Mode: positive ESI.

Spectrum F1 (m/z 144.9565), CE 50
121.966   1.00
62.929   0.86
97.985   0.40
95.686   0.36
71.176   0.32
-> Likely inorganic or metal-containing ion. A better scan would help confirm this. Elutes at 957 s.

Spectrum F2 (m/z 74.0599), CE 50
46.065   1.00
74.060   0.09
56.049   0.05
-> Tentatively Dimethylformamide, CN(C)C=O (C3H7NO, [M+H]+). The spectrum may be mixed. Elutes at 957 s.
Possible structures for C3H7NO [M+H]+ (probability): Dimethylformamide, CN(C)C=O 0.53; N-Methylacetamide, CNC(C)=O 0.13; Aminoacetone, CC(=O)CN 0.04; Propanamide, CCC(N)=O 0.03; something else 0.27
Fragment ions: 74.060 C3H8NO+ precursor; 56.049 C3H6N+ (H2O lost); 46.065 C2H8N+ (CO lost)

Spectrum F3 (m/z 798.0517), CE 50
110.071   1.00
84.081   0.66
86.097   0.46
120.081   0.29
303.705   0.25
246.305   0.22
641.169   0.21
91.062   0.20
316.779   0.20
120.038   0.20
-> No confident match or formula. Elutes at 957 s.

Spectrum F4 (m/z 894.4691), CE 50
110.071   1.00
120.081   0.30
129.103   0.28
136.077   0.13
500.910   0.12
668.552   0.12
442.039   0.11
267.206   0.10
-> Unassigned. The spectrum may be mixed. Elutes at 957 s.

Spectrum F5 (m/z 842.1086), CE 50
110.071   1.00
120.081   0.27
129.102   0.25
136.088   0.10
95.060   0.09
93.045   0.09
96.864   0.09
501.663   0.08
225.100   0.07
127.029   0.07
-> No annotation. The spectrum may be mixed. Elutes at 958 s.

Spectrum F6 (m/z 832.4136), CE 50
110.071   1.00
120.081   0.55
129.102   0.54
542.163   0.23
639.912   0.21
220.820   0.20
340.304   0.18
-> No annotation. The spectrum may be mixed. Elutes at 958 s.

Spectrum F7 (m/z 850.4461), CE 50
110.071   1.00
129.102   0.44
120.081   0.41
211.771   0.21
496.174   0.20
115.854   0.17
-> No annotation. The spectrum may be mixed. Elutes at 958 s.

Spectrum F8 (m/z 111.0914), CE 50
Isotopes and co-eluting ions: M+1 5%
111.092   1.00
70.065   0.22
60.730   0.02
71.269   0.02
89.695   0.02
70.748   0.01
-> Ion formula C6H11N2+; adduct and structure open. A better scan would help confirm this. Elutes at 958 s.
Fragment ions: 111.092 C6H11N2+ precursor; 70.065 C4H8N+ (C2H3N lost)

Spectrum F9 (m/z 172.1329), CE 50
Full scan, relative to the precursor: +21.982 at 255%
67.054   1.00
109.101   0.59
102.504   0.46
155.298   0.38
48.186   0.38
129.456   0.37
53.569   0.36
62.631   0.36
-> Ion formula C9H18NO2+; adduct and structure open. Much of the strong signal is not assigned to this ion. Elutes at 958 s.

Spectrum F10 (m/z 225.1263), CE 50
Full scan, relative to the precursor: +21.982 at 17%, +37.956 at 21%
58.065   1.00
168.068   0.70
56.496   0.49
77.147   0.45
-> Ion formula C8H21N2O3S+; adduct and structure open. Elutes at 958 s.
Possible structures for C8H21N2O3S [M]+ (probability): 3-aminopropyl-dimethyl-(3-sulfopropyl)azanium, C[N+](C)(CCCN)CCCS(=O)(=O)O 0.30; something else 0.70
Fragment ions: 168.068 C5H14NO3S+ (C3H7N lost); 58.065 C3H8N+

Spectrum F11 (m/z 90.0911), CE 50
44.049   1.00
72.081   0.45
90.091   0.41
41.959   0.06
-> C4H12NO+; most likely C4H11NO as [M+H]+. No structure assigned. The spectrum may be mixed. Elutes at 958 s.
Possible structures for C4H11NO [M+H]+ (probability): Dimethylethanolamine, CN(C)CCO 0.42; 2-(ethylamino)ethanol, CCNCCO 0.06; something else 0.52
Fragment ions: 90.091 C4H12NO+ precursor; 72.081 C4H10N+ (H2O lost); 44.049 C2H6N+ (C2H6O lost)

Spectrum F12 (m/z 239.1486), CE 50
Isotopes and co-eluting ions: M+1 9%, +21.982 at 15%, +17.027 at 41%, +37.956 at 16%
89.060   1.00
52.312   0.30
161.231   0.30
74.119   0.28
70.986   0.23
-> Ion formula C10H23O6+; adduct and structure open. A better scan would help confirm this. Much of the strong signal is not assigned to this ion. Elutes at 959 s.

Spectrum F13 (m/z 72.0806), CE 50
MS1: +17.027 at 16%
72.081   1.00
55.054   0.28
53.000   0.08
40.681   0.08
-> Ion formula C4H10N+; adduct and structure open. A better scan would help confirm this. Elutes at 959 s.
Fragment ions: 72.081 C4H10N+ precursor; 55.054 C4H7+ (NH3 lost)

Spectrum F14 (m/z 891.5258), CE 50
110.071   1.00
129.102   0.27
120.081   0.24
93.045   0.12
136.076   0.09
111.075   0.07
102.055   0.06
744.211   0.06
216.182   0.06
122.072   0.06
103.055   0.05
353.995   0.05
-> Unassigned. Elutes at 959 s.

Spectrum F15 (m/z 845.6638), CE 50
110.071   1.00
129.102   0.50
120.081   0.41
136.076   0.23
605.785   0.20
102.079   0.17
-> No confident match or formula. Elutes at 959 s.

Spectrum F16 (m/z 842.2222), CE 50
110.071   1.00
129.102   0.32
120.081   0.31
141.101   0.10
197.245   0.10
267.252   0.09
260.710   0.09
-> No confident match or formula. The spectrum may be mixed. Elutes at 959 s.

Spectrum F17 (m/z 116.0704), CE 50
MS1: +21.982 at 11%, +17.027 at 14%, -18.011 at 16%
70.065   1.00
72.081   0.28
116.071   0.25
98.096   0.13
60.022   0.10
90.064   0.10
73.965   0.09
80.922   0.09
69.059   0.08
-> Ion formula C5H10NO2+; adduct and structure open. A better scan would help confirm this. Elutes at 959 s.
Possible structures for C5H9NO2 [M+H]+ (probability): Proline, O=C(O)C1CCCN1 0.23; Allylglycine, C=CCC(N)C(=O)O 0.03; 3-amino-4,4-dimethyloxetan-2-one, CC1(C)OC(=O)C1N 0.03; something else 0.71
Fragment ions: 116.071 C5H10NO2+ precursor; 72.081 C4H10N+ (CO2 lost); 70.065 C4H8N+ (CH2O2 lost)

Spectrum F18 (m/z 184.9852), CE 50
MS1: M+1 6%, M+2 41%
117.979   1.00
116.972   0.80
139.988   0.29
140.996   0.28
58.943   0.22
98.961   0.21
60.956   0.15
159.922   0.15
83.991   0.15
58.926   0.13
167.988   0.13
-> Likely inorganic or metal-containing ion. Elutes at 960 s.

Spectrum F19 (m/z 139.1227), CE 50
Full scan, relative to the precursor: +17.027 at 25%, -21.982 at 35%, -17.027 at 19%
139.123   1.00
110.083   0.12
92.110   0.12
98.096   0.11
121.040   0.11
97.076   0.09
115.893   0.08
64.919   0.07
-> Best ion formula, uncertain: C8H15N2+. Elutes at 960 s.

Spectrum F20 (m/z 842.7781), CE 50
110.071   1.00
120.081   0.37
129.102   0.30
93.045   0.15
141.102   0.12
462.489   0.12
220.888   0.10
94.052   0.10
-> No annotation. The spectrum may be mixed. Elutes at 960 s.

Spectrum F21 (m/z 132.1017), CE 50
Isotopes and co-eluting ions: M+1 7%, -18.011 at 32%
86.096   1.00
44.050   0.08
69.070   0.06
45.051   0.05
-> [M+H]+ of C6H13NO2; probably Leucine, CC(C)CC(N)C(=O)O or a near isomer. Elutes at 961 s.
Possible structures for C6H13NO2 [M+H]+ (probability): Leucine, CC(C)CC(N)C(=O)O 0.82; something else 0.18
Fragment ions: 86.096 C5H12N+ (CH2O2 lost); 69.070 C5H9+ (CH5NO2 lost); 44.050 C2H6N+ (C4H8O2 lost)

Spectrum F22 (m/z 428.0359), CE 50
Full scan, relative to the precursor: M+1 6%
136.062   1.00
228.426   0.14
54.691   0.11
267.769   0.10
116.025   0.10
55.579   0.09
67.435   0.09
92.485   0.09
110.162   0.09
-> [M+H]+ of C10H15N5O10P2; probably Adenosine 3',5'-diphosphate, Nc1ncnc2c1ncn2C1OC(COP(=O)(O)O)C(OP(=O)(O)O)C1O or a near isomer. Elutes at 961 s.
Possible structures for C10H15N5O10P2 [M+H]+ (probability): Adenosine 5'-diphosphate, Nc1ncnc2c1ncn2C1OC(COP(=O)(O)OP(=O)(O)O)C(O)C1O 0.30; Adenosine 3',5'-diphosphate, Nc1ncnc2c1ncn2C1OC(COP(=O)(O)O)C(OP(=O)(O)O)C1O 0.06; adenosine-2'-5'-diphosphate, Nc1ncnc2c1ncn2C1OC(COP(=O)(O)O)C(O)C1OP(=O)(O)O 0.06; something else 0.58
Fragment ions: 136.062 C5H6N5+

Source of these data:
Source: Homo sapiens (uninfected)
Mass spectrometer: Thermo Orbitrap Exploris 240
Material: red blood cells
Health: uninfected
Treatment: vehicle (DMSO)
Time: 8 h
Sample: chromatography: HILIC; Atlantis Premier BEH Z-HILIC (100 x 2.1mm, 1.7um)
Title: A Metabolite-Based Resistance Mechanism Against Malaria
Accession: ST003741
